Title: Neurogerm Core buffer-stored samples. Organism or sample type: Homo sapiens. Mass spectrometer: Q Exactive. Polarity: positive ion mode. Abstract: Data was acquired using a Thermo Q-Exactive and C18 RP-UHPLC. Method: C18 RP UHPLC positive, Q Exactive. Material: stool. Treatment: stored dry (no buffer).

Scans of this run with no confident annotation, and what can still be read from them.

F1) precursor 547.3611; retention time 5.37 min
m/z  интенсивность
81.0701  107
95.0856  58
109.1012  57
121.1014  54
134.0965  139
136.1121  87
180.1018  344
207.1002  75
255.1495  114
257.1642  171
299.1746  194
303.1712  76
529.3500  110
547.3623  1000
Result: Neutral losses: H2O to 529.3500. Fragments with one fitting formula: 136.1121 C9H14N+, 134.0965 C9H12N+, 121.1014 C9H13+, 109.1012 C8H13+, 95.0856 C7H11+, 81.0701 C6H9+. Ranked ion formulas (unconfirmed): C26H52N4O6P+ (100% of fragment height).

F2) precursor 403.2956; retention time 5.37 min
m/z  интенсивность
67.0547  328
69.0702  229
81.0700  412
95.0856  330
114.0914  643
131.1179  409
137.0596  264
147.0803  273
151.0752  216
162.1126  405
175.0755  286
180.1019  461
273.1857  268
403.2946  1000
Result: Tentative composition C24H39N2O3+.
Peaks: m/z 67.0547 C5H7+; m/z 69.0702 C5H9+; m/z 81.0700 C6H9+; m/z 95.0856 C7H11+; m/z 114.0914 C6H12NO+; m/z 131.1179 C6H15N2O+; m/z 137.0596 C8H9O2+; m/z 147.0803 C10H11O+; m/z 151.0752 C9H11O2+; m/z 162.1126 C7H16NO3+; m/z 175.0755 C11H11O2+; m/z 180.1019 C10H14NO2+; m/z 273.1857 C18H25O2+ loss of C6H14N2O; m/z 403.2946 C24H39N2O3+ (precursor)

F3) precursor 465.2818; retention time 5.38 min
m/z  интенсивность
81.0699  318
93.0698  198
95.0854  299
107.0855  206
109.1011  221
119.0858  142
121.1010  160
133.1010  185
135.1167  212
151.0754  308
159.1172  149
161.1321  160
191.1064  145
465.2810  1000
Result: Fragments with one fitting formula: 161.1321 C12H17+, 159.1172 C12H15+, 135.1167 C10H15+, 133.1010 C10H13+, 121.1010 C9H13+, 119.0858 C9H11+, 109.1011 C8H13+, 107.0855 C8H11+, 95.0854 C7H11+, 93.0698 C7H9+, 81.0699 C6H9+.

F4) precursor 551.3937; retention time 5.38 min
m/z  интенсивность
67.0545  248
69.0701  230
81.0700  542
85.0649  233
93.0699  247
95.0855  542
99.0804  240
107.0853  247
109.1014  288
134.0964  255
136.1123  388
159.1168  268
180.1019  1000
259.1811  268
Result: Fragments with one fitting formula: 159.1168 C12H15+, 136.1123 C9H14N+, 134.0964 C9H12N+, 109.1014 C8H13+, 107.0853 C8H11+, 95.0855 C7H11+, 93.0699 C7H9+, 85.0649 C5H9O+, 81.0700 C6H9+, 69.0701 C5H9+, 67.0545 C5H7+.

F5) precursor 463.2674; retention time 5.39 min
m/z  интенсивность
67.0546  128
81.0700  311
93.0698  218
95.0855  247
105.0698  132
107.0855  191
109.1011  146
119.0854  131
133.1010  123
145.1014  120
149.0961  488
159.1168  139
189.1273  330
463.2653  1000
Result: Ranked ion formulas (unconfirmed): C26H39O7+ (100% of fragment height). The first would be C26H38O7 as [M+H]+. Assuming C26H39O7+: peaks explained: 189.1273 C13H17O+, 159.1168 C12H15+, 149.0961 C10H13O+, 145.1014 C11H13+, 133.1010 C10H13+, 119.0854 C9H11+, 109.1011 C8H13+, 107.0855 C8H11+, 105.0698 C8H9+, 95.0855 C7H11+, 93.0698 C7H9+, 81.0700 C6H9+, 67.0546 C5H7+.

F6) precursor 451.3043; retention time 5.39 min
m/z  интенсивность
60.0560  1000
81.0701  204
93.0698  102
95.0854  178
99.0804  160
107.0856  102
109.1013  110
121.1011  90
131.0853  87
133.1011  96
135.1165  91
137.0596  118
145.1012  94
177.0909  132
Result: Tentative composition C26H43O6+. This scan alone may not settle the call.
Peaks: m/z 81.0701 C6H9+; m/z 93.0698 C7H9+; m/z 95.0854 C7H11+; m/z 99.0804 C6H11O+; m/z 107.0856 C8H11+; m/z 109.1013 C8H13+; m/z 121.1011 C9H13+; m/z 131.0853 C10H11+; m/z 133.1011 C10H13+; m/z 135.1165 C10H15+; m/z 137.0596 C8H9O2+; m/z 145.1012 C11H13+; m/z 177.0909 C11H13O2+

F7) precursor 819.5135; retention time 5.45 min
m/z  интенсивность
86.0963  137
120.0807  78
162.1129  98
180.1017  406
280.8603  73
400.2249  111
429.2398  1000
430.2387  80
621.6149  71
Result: Fragments with one fitting formula: 162.1129 C7H16NO3+, 120.0807 C8H10N+, 86.0963 C5H12N+.

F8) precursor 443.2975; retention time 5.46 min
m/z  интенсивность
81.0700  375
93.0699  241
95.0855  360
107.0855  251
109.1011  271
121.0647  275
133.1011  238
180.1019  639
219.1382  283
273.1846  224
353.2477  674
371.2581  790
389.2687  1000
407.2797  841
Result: Fragments with one fitting formula: 133.1011 C10H13+, 109.1011 C8H13+, 107.0855 C8H11+, 95.0855 C7H11+, 93.0699 C7H9+, 81.0700 C6H9+. Ranked ion formulas (unconfirmed): C24H43O7+ (89% of fragment height). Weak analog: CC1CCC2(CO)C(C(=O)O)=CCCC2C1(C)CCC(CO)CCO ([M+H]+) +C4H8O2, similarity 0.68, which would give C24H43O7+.
